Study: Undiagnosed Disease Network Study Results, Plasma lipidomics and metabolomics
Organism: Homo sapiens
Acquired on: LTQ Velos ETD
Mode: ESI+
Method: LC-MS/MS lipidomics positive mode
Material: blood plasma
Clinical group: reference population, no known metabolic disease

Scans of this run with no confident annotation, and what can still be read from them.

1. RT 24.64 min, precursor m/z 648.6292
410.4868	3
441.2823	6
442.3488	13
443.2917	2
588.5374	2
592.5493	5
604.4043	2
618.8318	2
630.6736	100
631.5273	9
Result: The ion is C42H82NO3+. A better scan would help confirm this.

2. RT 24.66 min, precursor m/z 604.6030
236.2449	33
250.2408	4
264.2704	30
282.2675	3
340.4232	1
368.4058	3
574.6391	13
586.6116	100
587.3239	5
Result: The ion is C40H78NO2+. A better scan would help confirm this. Some main peaks are unassigned, so the spectrum may be mixed.

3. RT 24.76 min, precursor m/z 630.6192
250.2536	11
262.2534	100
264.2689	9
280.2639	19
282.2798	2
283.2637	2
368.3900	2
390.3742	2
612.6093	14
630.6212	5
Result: A weak lead: Cer 42:2;O2, C42H81NO3, [M+H-H2O]+.
Annotated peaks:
630.6212 precursor
612.6093 C42H78NO+ loss of H2O
280.2639 C18H34NO+
264.2689 C18H34N+
262.2534 C18H32N+
250.2536 C17H32N+
